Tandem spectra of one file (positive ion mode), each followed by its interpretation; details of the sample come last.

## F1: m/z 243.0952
- ++++ [above 50% of base peak]: 180.0634 [C7H9F3NO+]
- +++ [15-50%]: 197.0900 [C7H12F3N2O+]
- ++ [4-15%]: 243.0955 [C8H14F3N2O3+ (precursor)]
Interpretation: [M+H]+ of C8H13F3N2O3; best candidate, uncertain: N(6)-trifluoroacetyl-lysine, NC(CCCCNC(=O)C(F)(F)F)C(=O)O. Likely class: Carboxylic acids and derivatives. (p = 0.64). Elutes at 6.6 min.
Possible structures for C8H13F3N2O3 [M+H]+ (probability): N(6)-trifluoroacetyl-lysine, NC(CCCCNC(=O)C(F)(F)F)C(=O)O: 0.64 | none of these: 0.36

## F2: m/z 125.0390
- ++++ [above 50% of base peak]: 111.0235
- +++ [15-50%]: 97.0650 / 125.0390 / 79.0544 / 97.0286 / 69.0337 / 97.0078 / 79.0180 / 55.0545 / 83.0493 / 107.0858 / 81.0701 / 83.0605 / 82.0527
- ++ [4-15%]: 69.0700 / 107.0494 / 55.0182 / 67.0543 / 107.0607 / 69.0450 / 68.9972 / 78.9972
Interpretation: Neutral losses: C2H4 to 97.0078. Elutes at 6.6 min.

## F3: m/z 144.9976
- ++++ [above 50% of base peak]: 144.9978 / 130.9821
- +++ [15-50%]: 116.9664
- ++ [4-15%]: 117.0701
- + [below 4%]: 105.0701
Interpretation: Reads as inorganic or metal-containing ion. (p = 0.80). Elutes at 6.6 min.

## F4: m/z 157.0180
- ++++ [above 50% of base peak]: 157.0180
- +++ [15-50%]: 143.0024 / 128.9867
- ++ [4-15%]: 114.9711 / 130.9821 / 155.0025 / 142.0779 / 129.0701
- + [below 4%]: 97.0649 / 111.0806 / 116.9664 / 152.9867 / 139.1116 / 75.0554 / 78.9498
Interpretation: Neutral losses: C2H4 to 128.9867, C3H6 to 114.9711. Elutes at 6.6 min.

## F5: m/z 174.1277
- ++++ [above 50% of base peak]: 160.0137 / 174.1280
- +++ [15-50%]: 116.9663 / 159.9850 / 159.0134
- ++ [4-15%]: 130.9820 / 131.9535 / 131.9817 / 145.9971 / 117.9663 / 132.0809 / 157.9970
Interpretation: Tentative composition C12H16N+. This ion alone may not settle the call. Some main peaks are unassigned, so the spectrum may be mixed. Elutes at 6.6 min.

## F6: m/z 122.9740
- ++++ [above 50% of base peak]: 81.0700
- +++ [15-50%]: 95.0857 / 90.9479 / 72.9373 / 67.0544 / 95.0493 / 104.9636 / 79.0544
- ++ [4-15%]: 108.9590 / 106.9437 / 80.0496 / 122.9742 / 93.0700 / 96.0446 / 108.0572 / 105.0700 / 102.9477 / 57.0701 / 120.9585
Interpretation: Neutral losses: H2O to 104.9636, CH4O to 90.9479. Elutes at 6.6 min.

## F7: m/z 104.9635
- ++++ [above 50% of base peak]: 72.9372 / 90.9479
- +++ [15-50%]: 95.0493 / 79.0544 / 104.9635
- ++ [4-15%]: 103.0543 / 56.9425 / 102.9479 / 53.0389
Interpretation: Likely iron adduct ion: FeCH5O2+. (p = 0.97). Elutes at 6.6 min.

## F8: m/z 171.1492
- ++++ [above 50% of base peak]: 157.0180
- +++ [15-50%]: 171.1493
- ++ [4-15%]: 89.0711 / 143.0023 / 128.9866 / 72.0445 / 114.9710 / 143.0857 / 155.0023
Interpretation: Tentative composition C9H19N2O+. Some main peaks are unassigned, so the spectrum may be mixed. Elutes at 6.6 min.

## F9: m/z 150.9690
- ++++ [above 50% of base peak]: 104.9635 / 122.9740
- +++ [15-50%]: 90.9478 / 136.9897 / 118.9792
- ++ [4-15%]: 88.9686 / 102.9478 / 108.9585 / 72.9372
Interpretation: Reads as inorganic or metal-containing ion. (p = 0.80). Elutes at 6.6 min.

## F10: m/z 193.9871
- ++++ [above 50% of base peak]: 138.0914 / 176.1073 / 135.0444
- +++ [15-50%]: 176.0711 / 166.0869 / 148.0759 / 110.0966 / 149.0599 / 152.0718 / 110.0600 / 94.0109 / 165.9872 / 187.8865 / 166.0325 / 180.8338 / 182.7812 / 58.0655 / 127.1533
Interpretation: No confident match or formula. Elutes at 6.6 min.

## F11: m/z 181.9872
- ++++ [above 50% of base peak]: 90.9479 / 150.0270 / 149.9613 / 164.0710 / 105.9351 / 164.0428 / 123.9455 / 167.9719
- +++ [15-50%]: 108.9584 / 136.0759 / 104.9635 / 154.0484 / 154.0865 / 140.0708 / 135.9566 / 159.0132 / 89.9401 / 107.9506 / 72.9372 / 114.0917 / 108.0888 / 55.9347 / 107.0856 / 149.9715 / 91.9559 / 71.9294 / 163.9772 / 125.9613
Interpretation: Reads as inorganic or metal-containing ion. (p = 0.80). Elutes at 6.6 min.

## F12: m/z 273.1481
- ++++ [above 50% of base peak]: 213.1277 [C15H17O+] / 157.1015 [C12H13+]
- +++ [15-50%]: 258.9019 / 105.0701 [C8H9+] / 241.1226 [C16H17O2+] / 185.1327 [C14H17+] / 143.0858 [C11H11+] / 227.1069 [C15H15O2+] / 69.0336 [C4H5O+] / 230.9064 / 255.1752 / 202.9120 / 195.1172 [C15H15+] / 220.9225 / 248.9173
- ++ [4-15%]: 199.1124 [C14H15O+] / 171.1170 [C13H15+] / 273.1482 [C17H21O3+ (precursor)] / 129.0701 [C10H9+] / 227.0664 / 240.8914 / 185.0959 [C13H13O+] / 181.1016 [C14H13+] / 91.0543 [C7H7+] / 216.9279 / 135.0804 [C9H11O+]
Interpretation: Tentative composition C17H21O3+. (p = 0.80). Elutes at 6.6 min.

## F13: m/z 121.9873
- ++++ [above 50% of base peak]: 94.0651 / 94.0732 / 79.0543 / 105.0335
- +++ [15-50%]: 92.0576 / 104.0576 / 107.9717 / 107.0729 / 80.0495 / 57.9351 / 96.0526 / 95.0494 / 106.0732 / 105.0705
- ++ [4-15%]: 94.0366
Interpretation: No annotation. Elutes at 6.7 min.

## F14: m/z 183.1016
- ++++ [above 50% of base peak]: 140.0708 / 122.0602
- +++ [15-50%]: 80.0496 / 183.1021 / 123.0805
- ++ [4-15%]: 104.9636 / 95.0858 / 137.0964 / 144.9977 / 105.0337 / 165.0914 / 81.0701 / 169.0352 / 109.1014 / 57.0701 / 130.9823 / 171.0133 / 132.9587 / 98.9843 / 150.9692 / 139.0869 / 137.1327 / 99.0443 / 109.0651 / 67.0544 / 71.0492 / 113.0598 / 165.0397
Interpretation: C10H15O3+; most likely C10H14O3 as [M+H]+. No structure assigned. Elutes at 6.7 min.

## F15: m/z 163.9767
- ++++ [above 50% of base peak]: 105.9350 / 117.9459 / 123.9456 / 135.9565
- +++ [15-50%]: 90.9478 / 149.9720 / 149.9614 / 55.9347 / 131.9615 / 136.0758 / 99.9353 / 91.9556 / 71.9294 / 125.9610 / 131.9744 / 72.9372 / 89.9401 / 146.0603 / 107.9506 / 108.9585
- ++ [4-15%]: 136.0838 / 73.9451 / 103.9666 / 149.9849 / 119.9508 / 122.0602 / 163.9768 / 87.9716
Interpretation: Reads as inorganic or metal-containing ion. (p = 0.80). Elutes at 6.7 min.

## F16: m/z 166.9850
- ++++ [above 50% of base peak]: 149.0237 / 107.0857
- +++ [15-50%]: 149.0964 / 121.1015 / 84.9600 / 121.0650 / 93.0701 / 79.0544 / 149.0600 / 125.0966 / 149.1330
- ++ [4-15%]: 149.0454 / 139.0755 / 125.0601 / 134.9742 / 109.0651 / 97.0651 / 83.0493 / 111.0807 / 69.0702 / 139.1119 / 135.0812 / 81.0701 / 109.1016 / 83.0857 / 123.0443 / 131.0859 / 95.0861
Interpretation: Unassigned. Elutes at 6.7 min.

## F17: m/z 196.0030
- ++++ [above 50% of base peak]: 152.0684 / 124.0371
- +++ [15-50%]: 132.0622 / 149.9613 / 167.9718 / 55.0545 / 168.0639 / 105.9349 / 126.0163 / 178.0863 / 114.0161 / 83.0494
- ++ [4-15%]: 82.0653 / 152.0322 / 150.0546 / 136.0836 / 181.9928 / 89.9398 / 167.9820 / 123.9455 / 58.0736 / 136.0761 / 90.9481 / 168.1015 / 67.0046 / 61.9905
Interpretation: Reads as inorganic or metal-containing ion. A better scan would help confirm this. (p = 0.78). Elutes at 6.7 min.

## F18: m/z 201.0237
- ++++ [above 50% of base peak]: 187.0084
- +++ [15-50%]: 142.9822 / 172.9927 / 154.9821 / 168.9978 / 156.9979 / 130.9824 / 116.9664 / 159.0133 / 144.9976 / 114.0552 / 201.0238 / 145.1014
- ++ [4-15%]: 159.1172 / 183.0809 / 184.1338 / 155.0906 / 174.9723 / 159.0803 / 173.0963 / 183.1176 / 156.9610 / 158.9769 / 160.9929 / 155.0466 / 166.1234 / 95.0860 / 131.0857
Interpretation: Neutral losses: C2H4 to 172.9927, CH4O to 168.9978, C2H2O to 159.0133, C2H6O to 154.9821. Elutes at 6.7 min.

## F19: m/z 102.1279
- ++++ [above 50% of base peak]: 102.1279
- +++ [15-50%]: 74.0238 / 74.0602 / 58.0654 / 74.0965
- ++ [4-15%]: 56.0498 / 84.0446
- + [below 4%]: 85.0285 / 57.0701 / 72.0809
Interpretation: Ion formula C6H16N+; adduct and structure open. Elutes at 6.7 min.

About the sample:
Acquired on: Q Exactive HF
Sample: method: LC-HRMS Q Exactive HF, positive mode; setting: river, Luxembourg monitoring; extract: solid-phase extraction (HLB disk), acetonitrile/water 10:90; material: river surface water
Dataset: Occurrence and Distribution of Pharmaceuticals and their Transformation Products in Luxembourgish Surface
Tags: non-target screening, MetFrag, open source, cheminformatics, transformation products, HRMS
